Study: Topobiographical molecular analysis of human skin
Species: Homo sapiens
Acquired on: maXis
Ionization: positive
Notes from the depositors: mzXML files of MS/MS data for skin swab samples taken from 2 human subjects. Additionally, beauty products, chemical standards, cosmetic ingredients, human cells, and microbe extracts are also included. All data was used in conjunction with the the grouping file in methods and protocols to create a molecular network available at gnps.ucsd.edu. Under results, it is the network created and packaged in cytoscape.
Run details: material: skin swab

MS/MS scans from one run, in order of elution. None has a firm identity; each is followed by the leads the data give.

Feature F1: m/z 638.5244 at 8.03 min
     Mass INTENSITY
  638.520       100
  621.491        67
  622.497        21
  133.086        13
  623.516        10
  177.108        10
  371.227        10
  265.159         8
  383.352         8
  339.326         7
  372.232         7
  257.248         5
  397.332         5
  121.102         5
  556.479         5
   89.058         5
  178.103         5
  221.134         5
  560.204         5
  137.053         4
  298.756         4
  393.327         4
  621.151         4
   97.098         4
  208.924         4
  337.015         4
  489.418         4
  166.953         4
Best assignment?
Ion C34H72NO9+, likely [M+NH4]+ of C34H68O9; structure open. A better scan would help confirm this. Confidence 0.72.
Peak assignments: 638.520: C34H72NO9+ (precursor); 621.491: C34H69O9+ (loss of NH3); 489.418: C28H57O6+; 371.227: C16H35O9+; 339.326: C22H43O2+; 265.159: C19H21O+; 257.248: C16H33O2+; 221.134: C17H17+; 121.102: C9H13+
Ranked candidates for C34H68O9 [M+NH4]+: CCCCCCCCC=CCCCCCCCCOCCOCCOCCOCCOCCOCCOCCOCCO 29%; none of these 71%

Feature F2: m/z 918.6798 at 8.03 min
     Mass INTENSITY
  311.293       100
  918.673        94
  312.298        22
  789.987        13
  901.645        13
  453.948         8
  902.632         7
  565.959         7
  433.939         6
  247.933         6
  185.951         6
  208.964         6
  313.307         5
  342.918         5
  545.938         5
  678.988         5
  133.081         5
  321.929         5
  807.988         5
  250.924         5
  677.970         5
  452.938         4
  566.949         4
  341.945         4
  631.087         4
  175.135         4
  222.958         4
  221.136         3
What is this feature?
Ion C46H96NO16+, likely [M+NH4]+ of C46H92O16; structure open. A better scan would help confirm this. Confidence 0.70.
Peak assignments: 918.673: C46H96NO16+ (precursor); 902.632: C45H92NO16+ (loss of CH4); 901.645: C46H93O16+ (loss of NH3); 313.307: C20H41O2+; 311.293: C20H39O2+; 185.951: CNO10+
Ranked candidates for C46H92O16 [M+NH4]+: CCCCCCCCCCCCCCCCCC(=O)OCCOCCOCCOCCOCCOCCOCCOCCOCCOCCOCCOCCOCCOCCO 34%; none of these 66%

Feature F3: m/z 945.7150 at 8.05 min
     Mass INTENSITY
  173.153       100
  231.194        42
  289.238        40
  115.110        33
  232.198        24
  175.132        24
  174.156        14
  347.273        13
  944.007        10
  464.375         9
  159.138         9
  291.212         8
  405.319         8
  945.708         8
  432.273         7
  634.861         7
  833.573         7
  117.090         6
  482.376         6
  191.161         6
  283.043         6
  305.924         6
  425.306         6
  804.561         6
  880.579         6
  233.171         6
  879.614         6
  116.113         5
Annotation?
Best ion formula, uncertain: C49H101O16+. Confidence 0.53.
Peak assignments: 945.708: C49H101O16+ (precursor); 833.573: C41H85O16+; 405.319: C22H45O6+; 347.273: C26H35+; 289.238: C16H33O4+; 283.043: C12H11O8+; 233.171: C12H25O4+; 231.194: C13H27O3+; 175.132: C9H19O3+; 173.153: C10H21O2+; 159.138: C9H19O2+; 117.090: C6H13O2+; 115.110: C7H15O+
Ranked candidates for C49H100O16 [M+H]+: CCCCOC(C)COC(C)COC(C)COC(C)COC(C)COC(C)COC(C)COC(C)COC(C)COC(C)COC(C)COC(C)COC(C)COC(C)COC(C)CO 11%; CCCCOCC(C)OCC(C)OCC(C)OCC(C)OCC(C)OCC(C)OCC(C)OCC(C)OCC(C)OCC(C)OCC(C)OCC(C)OCC(C)OCC(C)OCC(C)O (in silico) 7%; CC(C)COC(C)COC(C)COC(C)COC(C)COC(C)COC(C)COC(C)COC(C)COC(C)COC(C)COC(C)COC(C)COC(C)COC(C)COC(C)CO 6%; none of these 76%

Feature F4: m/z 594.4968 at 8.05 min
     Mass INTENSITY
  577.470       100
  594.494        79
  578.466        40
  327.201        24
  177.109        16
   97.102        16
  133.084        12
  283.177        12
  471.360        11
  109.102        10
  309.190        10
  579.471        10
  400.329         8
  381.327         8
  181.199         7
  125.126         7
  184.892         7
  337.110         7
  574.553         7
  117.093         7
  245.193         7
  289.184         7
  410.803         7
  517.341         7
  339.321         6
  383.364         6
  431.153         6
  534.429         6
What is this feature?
[M+NH4]+ of C32H64O8; a weak lead is CCCCCCCCC=CCCCCCCCCOCCOCCOCCOCCOCCOCCOCCO or something close to it. A better scan would help confirm this. Confidence 0.50.
Peak assignments: 594.494: C32H68NO8+ (precursor); 577.470: C32H65O8+ (loss of NH3); 534.429: C29H60NO7+ (loss of C3H8O); 327.201: C14H31O8+; 309.190: C14H29O7+; 109.102: C8H13+; 97.102: C7H13+
Ranked candidates for C32H64O8 [M+NH4]+: CCCCCCCCC=CCCCCCCCCOCCOCCOCCOCCOCCOCCOCCO 50%; none of these 50%

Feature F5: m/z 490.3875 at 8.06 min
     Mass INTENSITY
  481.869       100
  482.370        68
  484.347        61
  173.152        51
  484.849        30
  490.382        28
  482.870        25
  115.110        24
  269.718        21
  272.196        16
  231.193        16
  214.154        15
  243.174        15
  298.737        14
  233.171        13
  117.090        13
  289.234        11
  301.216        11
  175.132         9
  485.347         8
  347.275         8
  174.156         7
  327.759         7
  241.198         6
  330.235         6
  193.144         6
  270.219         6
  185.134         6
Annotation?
Best ion formula, uncertain: C30H52NO4+. A better scan would help confirm this. Some main peaks are unassigned, so the spectrum may be mixed.

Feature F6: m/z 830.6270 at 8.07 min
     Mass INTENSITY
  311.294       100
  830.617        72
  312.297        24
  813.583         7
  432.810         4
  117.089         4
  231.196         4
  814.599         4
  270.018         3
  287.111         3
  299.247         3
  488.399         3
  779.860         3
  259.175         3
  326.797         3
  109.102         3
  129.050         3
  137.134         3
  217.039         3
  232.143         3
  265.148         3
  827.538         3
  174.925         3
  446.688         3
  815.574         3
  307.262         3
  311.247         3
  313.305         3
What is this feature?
[M+NH4]+ of C42H84O14; a weak lead is CCCCCCCCCCCCCCCCCC(=O)OCCOCCOCCOCCOCCOCCOCCOCCOCCOCCOCCOCCO or something close to it. Class: Fatty Acyls. A better scan would help confirm this. Confidence 0.61.
Peak assignments: 830.617: C42H88NO14+ (precursor); 813.583: C42H85O14+ (loss of NH3); 311.294: C20H39O2+
Ranked candidates for C42H84O14 [M+NH4]+: CCCCCCCCCCCCCCCCCC(=O)OCCOCCOCCOCCOCCOCCOCCOCCOCCOCCOCCOCCO 61%; none of these 39%

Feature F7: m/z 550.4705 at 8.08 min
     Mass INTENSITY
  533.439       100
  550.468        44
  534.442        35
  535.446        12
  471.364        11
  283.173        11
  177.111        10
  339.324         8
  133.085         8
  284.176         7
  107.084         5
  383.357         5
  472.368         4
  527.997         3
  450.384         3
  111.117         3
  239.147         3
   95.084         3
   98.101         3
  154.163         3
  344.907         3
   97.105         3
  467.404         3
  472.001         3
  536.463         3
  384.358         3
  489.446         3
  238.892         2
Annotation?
[M+NH4]+ of C30H60O7; a weak lead is CCCCCCCCC=CCCCCCCCCOCCOCCOCCOCCOCCOCCO or something close to it. Confidence 0.52.
Peak assignments: 550.468: C30H64NO7+ (precursor); 533.439: C30H61O7+ (loss of NH3); 283.173: C12H27O7+; 107.084: C8H11+
Ranked candidates for C30H60O7 [M+NH4]+: CCCCCCCCC=CCCCCCCCCOCCOCCOCCOCCOCCOCCO 52%; none of these 48%

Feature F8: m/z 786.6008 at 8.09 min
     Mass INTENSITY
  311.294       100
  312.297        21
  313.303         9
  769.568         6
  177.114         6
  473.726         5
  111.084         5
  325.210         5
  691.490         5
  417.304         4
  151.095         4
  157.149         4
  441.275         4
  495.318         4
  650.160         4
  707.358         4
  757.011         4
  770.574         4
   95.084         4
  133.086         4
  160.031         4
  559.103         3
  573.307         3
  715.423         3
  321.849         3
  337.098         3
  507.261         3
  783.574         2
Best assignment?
Ion C40H84NO13+, likely [M+NH4]+ of C40H80O13; structure open. A better scan would help confirm this. Confidence 0.72.
Peak assignments: 769.568: C40H81O13+ (loss of NH3); 691.490: C37H71O11+ (loss of C3H13NO2); 311.294: C20H39O2+
Ranked candidates for C40H80O13 [M+NH4]+: CCCCCCCCCCCCCCCCCC(=O)OCCOCCOCCOCCOCCOCCOCCOCCOCCOCCOCCO 33%; none of these 67%

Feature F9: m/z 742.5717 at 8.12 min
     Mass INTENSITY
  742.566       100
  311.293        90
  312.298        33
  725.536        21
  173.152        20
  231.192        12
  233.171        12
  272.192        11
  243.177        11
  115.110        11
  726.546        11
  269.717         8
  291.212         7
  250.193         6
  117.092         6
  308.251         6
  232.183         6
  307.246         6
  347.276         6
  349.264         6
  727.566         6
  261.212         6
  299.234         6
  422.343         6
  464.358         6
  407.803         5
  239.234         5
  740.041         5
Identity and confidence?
Ion C38H80NO12+, likely [M+NH4]+ of C38H76O12; structure open. A better scan would help confirm this. Confidence 0.76.
Peak assignments: 742.566: C38H80NO12+ (precursor); 725.536: C38H77O12+ (loss of NH3); 464.358: C24H50NO7+; 422.343: C22H48NO6+; 347.276: C19H39O5+; 311.293: C20H39O2+; 307.246: C16H35O5+; 299.234: C21H31O+; 239.234: C16H31O+; 231.192: C13H27O3+; 173.152: C10H21O2+; 117.092: C6H13O2+; 115.110: C7H15O+
Ranked candidates for C38H76O12 [M+NH4]+: CCCCCCCCCCCCCCCCCC(=O)OCCOCCOCCOCCOCCOCCOCCOCCOCCOCCO 48%; none of these 52%

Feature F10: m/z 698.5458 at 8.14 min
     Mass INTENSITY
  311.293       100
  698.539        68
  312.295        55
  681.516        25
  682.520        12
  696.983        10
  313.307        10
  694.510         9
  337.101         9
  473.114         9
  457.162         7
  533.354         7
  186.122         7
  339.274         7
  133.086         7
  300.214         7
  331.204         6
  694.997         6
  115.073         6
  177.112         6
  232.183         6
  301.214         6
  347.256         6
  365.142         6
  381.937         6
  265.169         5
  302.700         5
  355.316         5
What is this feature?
Best ion formula, uncertain: C36H76NO11+. Confidence 0.65.
Peak assignments: 698.539: C36H76NO11+ (precursor); 681.516: C36H73O11+ (loss of NH3); 355.316: C22H43O3+; 347.256: C22H35O3+; 331.204: C24H27O+; 313.307: C20H41O2+; 311.293: C20H39O2+; 301.214: C20H29O2+; 300.214: C16H30NO4+; 177.112: C8H17O4+; 133.086: C6H13O3+; 115.073: C6H11O2+
Ranked candidates for C36H72O11 [M+NH4]+: CCCCCCCCCCCCCCCCCC(=O)OCCOCCOCCOCCOCCOCCOCCOCCOCCO 44%; none of these 56%

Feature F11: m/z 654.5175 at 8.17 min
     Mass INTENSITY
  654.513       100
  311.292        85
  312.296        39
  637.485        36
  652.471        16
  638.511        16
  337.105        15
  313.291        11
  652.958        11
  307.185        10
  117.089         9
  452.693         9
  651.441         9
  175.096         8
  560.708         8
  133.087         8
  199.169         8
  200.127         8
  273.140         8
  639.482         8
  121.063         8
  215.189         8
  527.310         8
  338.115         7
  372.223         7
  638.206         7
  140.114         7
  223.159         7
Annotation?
Likely CCCCCCCCCCCCCCCCCC(=O)OCCOCCOCCOCCOCCOCCOCCOCCO or a close isomer (C34H68O10, [M+NH4]+). Confidence 0.70.
Peak assignments: 654.513: C34H72NO10+ (precursor); 637.485: C34H69O10+ (loss of NH3); 372.223: C15H34NO9+; 311.292: C20H39O2+; 307.185: C18H27O4+; 200.127: C10H18NO3+; 199.169: C12H23O2+; 175.096: C8H15O4+; 121.063: C8H9O+; 117.089: C6H13O2+
Ranked candidates for C34H68O10 [M+NH4]+: CCCCCCCCCCCCCCCCCC(=O)OCCOCCOCCOCCOCCOCCOCCOCCO 70%; none of these 30%

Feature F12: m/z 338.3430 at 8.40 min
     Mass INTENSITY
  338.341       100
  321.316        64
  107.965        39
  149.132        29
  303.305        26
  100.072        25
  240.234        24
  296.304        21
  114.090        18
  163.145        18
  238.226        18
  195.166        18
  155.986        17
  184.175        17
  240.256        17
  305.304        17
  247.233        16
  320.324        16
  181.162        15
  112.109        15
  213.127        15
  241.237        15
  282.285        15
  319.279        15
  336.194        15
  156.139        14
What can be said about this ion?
Best ion formula, uncertain: C22H44NO+.

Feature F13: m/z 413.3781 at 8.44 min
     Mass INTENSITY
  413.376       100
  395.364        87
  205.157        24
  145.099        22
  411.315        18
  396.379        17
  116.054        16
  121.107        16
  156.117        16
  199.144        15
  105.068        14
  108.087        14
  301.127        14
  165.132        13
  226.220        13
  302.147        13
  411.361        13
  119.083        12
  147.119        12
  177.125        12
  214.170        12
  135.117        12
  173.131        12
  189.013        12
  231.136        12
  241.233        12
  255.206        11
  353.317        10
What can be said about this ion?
Best ion formula, uncertain: C29H49O+.

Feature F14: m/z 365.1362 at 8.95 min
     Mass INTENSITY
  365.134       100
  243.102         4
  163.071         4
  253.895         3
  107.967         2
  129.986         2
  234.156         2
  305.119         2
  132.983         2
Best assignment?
Best ion formula, uncertain: C20H22NaO5+. A better scan would help confirm this. Confidence 0.87.
Peak assignments: 365.134: C20H22NaO5+ (precursor); 305.119: C20H17O3+ (loss of H5NaO2); 243.102: C15H15O3+; 163.071: C8H12NaO2+

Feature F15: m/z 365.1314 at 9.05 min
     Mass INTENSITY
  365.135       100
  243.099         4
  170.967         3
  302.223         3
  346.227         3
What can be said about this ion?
Best ion formula, uncertain: C20H22NaO5+. A better scan would help confirm this.

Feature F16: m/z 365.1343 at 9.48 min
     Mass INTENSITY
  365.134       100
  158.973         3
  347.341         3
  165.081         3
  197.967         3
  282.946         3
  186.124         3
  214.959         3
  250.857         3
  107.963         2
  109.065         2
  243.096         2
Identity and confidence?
Best ion formula, uncertain: C20H22NaO5+. A better scan would help confirm this.

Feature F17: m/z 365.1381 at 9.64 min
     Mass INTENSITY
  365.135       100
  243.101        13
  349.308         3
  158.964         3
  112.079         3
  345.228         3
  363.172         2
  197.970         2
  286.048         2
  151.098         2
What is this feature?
Best ion formula, uncertain: C20H22NaO5+. This ion alone may not settle the call.

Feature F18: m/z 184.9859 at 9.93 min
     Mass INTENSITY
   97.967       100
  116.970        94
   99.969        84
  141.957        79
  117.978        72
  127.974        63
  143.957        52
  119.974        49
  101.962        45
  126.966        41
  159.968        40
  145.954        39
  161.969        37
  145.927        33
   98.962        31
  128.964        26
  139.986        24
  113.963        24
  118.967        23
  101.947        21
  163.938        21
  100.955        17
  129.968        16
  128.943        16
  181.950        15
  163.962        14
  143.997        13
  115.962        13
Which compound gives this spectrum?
Reads as inorganic or metal-containing ion. A better scan would help confirm this. Confidence 0.76.

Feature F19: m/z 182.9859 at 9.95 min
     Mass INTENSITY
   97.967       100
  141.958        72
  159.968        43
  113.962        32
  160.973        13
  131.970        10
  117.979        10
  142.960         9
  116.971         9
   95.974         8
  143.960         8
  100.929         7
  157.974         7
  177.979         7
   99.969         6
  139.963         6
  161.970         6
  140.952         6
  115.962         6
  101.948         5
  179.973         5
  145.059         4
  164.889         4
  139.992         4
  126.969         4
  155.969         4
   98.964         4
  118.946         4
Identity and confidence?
Reads as inorganic or metal-containing ion. Confidence 0.80.

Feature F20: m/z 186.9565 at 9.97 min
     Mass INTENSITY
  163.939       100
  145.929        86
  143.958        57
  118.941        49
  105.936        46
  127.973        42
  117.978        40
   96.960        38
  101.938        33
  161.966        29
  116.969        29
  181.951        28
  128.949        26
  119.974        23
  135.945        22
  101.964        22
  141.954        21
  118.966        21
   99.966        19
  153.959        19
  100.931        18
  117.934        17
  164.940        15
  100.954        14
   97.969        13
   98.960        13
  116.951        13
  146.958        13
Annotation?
Reads as inorganic or metal-containing ion. A better scan would help confirm this. Confidence 0.52.
